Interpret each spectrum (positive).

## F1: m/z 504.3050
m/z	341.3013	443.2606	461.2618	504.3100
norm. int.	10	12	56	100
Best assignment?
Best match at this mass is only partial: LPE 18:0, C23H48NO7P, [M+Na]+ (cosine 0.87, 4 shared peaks). Eluted at 157 s.

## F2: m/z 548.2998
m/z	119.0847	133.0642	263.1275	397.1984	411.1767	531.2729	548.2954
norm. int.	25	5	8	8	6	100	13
label	C9H11+	C9H9O+	C15H19O4+	C24H29O5+	-	C33H39O6+	precursor
Best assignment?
C33H42NO6+; most likely C33H38O6 as [M+NH4]+. No structure assigned. Estimated probability 0.90. Eluted at 180 s.

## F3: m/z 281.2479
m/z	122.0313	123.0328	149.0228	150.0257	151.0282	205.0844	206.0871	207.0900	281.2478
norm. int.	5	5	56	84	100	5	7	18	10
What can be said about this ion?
Best ion formula, uncertain: C18H33O2+. Another ion of the same compound would help confirm this. Much of the strong signal is not assigned to this ion. Eluted at 184 s.

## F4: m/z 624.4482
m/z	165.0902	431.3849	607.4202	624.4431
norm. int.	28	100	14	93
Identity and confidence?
Precursor loses NH3 to 607.4202. Eluted at 191 s.

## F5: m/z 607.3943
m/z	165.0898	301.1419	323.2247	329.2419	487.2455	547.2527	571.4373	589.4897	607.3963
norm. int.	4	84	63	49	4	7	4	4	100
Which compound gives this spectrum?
Tentative formulas, best first: C31H56N2NaO8+, score 0.14. Eluted at 193 s.

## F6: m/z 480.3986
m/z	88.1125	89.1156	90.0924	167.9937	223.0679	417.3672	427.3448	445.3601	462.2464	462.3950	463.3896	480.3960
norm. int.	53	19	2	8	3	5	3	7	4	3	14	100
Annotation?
Precursor loses H2O + NH3 to 445.3601. Small ions: 88.1125 C5H14N+. Eluted at 213 s.

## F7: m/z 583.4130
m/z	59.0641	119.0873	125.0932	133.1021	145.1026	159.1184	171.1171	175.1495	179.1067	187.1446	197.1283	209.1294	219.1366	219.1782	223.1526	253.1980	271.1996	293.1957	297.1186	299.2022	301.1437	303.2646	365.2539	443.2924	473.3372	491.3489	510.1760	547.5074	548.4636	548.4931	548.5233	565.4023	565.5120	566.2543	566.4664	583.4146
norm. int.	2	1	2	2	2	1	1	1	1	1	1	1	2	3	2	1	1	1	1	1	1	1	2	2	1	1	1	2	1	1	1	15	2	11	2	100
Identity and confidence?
Precursor loses H2O to 565.4023. Small ions: 171.1171 C13H15+. Eluted at 215 s.

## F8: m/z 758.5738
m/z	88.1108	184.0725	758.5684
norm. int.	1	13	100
label	-	C5H15NO4P+	precursor
Best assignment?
C42H81NO8P+; most likely C42H80NO8P as [M+H]+. No structure assigned. Estimated probability 0.81. Eluted at 219 s.

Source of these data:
Organism: Homo sapiens
Clinical group: fatty liver disease (NAFLD)
Material: serum
Time: baseline
Method: positive mode QTOF
Treatment: subcutaneous leptin
Study: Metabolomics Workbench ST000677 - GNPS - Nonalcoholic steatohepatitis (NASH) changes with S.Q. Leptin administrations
Keywords: Metabolomics Workbench, ST000677, MS analysis
